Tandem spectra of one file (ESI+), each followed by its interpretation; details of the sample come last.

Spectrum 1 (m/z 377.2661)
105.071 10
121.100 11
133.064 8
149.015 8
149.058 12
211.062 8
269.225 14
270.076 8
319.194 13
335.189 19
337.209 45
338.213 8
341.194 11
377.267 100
Tentative composition C21H38NaO4+. This ion alone may not settle the call. It comes off at 458 s.

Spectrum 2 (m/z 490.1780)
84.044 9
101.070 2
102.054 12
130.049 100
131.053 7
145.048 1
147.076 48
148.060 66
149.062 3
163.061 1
Reads as magnesium adduct ion (MgC17H30N4O11+). Confidence 0.56. It comes off at 16 s.

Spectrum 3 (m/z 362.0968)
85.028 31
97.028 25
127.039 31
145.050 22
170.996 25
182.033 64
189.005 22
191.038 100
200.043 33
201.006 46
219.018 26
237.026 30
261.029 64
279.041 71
Losses from the precursor: C6H10O5 to 200.043, C6H12O6 to 182.033. Fragments with one fitting formula: 85.028 C4H5O2+. No formula scored well. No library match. It comes off at 23 s.

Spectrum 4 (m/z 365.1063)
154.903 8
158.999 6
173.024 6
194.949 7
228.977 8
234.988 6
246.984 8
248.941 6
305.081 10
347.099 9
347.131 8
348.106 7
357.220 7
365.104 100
Tentative composition C12H22NaO11+. A better scan would help confirm this. It comes off at 83 s.

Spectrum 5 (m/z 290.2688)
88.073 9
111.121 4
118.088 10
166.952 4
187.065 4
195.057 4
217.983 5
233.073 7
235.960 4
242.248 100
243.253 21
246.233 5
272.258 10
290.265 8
Tentative composition C16H36NO3+. A better scan would help confirm this. Confidence 0.83. It comes off at 323 s.

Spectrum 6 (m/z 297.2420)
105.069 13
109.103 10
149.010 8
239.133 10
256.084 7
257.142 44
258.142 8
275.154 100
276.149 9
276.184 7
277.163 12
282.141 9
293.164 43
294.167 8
Ion formula C18H33O3+; adduct and structure open. A better scan would help confirm this. Some main peaks are unassigned, so the spectrum may be mixed. It comes off at 420 s.

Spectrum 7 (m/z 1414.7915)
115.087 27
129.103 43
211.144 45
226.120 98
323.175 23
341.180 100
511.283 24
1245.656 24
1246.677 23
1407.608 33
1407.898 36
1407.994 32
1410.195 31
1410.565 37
Fragments with one fitting formula: 129.103 C6H13N2O+, 115.087 C5H11N2O+. No formula scored well. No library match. It comes off at 306 s.

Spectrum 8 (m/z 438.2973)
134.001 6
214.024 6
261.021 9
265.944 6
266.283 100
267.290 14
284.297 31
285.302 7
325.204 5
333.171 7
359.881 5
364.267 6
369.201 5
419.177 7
Ion formula C21H45NO6P+; adduct and structure open. It comes off at 400 s.

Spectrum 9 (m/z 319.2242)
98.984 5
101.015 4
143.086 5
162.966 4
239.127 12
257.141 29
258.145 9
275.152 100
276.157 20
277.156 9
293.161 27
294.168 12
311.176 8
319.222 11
Tentative composition C18H32NaO3+. This ion alone may not settle the call. Some main peaks are unassigned, so the spectrum may be mixed. It comes off at 417 s.

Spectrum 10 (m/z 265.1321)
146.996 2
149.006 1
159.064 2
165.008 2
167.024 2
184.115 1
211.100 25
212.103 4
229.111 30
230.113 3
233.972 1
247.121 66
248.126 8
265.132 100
Losses from the precursor: H2O to 247.121, 2 H2O to 229.111, 3 H2O to 211.100. No formula scored well. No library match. It comes off at 366 s.

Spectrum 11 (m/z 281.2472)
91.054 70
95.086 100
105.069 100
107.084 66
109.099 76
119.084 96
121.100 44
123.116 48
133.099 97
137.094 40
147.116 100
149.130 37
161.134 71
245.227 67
Losses from the precursor: 2 H2O to 245.227. Ion formula C18H33O2+; adduct and structure open. A better scan would help confirm this. It comes off at 484 s.

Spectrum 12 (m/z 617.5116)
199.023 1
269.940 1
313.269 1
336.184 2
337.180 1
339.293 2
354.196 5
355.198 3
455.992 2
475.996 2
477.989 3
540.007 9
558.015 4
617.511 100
Ion formula C37H70NaO5+; adduct and structure open. A better scan would help confirm this. It comes off at 510 s.

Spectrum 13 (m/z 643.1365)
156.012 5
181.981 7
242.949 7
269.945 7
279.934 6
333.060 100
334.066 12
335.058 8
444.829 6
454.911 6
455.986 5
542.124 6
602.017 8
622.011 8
Tentative composition C24H28N8NaO8S2+. A better scan would help confirm this. Confidence 0.78. It comes off at 233 s.

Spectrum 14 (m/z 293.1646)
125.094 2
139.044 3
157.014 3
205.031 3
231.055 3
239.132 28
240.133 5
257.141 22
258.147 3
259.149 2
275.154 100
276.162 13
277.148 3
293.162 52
Losses from the precursor: H2O to 275.154. Tentative formulas, best first: C19H21N2O+, score 0.99. The first would be C19H20N2O as [M+H]+. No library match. It comes off at 421 s.

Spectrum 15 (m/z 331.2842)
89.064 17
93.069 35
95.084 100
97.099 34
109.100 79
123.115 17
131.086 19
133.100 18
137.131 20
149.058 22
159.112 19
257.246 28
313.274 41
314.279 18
Losses from the precursor: H2O to 313.274. Ion formula C19H39O4+; adduct and structure open. It comes off at 476 s.

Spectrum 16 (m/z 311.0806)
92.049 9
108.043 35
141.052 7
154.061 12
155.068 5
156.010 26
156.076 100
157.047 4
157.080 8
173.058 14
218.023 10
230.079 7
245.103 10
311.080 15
[M+H]+ of C12H14N4O4S, probably Sulfadimethoxine, COc1cc(NS(=O)(=O)c2ccc(N)cc2)nc(OC)n1. It comes off at 232 s.

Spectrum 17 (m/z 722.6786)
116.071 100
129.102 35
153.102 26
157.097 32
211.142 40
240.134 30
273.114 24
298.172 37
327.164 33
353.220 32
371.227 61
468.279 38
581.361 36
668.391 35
Fragments with one fitting formula: 116.071 C5H10NO2+. No formula scored well. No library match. It comes off at 202 s.

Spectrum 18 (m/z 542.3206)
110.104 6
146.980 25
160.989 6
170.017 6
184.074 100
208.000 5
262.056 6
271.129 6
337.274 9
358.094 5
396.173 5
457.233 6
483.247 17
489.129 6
Losses from the precursor: C3H9N to 483.247. Tentative composition C26H50NNaO7P+. Confidence 0.78. It comes off at 375 s.

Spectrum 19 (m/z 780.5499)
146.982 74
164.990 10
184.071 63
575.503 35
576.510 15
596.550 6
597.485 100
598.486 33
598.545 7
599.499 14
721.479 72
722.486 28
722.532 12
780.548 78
Losses from the precursor: C3H9N to 721.479. A weak lead: PC 34:2, C42H80NO8P, [M+Na]+. Confidence 0.62. It comes off at 514 s.

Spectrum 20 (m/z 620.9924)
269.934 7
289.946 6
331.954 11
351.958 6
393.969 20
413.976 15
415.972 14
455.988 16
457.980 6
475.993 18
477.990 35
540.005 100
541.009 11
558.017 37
Reads as inorganic or metal-containing ion. Confidence 0.80. It comes off at 186 s.

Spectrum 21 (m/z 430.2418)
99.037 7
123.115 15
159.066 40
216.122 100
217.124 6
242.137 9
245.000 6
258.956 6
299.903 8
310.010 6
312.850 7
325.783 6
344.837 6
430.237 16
Tentative composition C21H36NO8+. A better scan would help confirm this. Confidence 0.77. It comes off at 205 s.

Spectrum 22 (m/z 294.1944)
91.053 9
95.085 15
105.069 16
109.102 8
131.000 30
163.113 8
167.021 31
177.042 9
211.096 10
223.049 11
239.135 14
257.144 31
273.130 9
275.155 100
Fragments with one fitting formula: 95.085 C7H11+. No formula scored well. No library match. It comes off at 387 s.

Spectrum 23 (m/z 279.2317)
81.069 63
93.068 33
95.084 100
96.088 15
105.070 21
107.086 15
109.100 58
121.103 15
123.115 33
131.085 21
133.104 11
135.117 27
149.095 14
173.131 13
Ion formula C18H31O2+; adduct and structure open. A better scan would help confirm this. It comes off at 461 s.

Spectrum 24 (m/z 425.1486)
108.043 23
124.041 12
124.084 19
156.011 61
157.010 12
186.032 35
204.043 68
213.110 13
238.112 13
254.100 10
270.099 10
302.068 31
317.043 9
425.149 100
Tentative composition C18H25N4O6S+. Confidence 0.72. It comes off at 156 s.
Ranked candidates for C18H24N4O6S [M+H]+: 0.15 Cc1cc(C)nc(NS(=O)(=O)c2ccc(NC3OC(C)C(O)C(O)C3O)cc2)n1 (in silico); 0.85 something else

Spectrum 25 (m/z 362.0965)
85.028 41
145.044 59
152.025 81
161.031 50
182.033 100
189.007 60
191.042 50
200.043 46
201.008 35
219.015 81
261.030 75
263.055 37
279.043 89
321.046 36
Losses from the precursor: C6H10O5 to 200.043, C6H12O6 to 182.033. Fragments with one fitting formula: 85.028 C4H5O2+. No formula scored well. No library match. It comes off at 54 s.

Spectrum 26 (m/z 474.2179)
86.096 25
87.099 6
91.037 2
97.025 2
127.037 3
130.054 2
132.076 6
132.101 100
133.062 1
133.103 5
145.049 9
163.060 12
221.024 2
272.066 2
Tentative composition C18H36NO13+. This ion alone may not settle the call. It comes off at 22 s.

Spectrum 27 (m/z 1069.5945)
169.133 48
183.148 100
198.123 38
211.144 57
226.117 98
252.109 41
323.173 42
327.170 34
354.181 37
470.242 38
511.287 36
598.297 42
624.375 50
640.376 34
No formula scored well. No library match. It comes off at 310 s.

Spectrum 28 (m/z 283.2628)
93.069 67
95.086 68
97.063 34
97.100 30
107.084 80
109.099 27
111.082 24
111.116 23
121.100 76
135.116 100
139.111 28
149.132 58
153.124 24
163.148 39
Ion formula C18H35O2+; adduct and structure open. A better scan would help confirm this. It comes off at 510 s.

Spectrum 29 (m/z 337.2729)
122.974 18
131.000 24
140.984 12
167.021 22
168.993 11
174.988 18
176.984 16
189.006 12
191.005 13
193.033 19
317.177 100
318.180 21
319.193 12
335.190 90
Tentative composition C21H37O3+. A better scan would help confirm this. Some main peaks are unassigned, so the spectrum may be mixed. It comes off at 460 s.

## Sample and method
Organism or sample type: Homo sapiens
Acquired on: maXis
This injection: extract: methanol-water (4:1); method: positive ESI, C18 RP-UPLC, maXis Impact, 10 uL injection; clinical group: healthy; material: breast milk
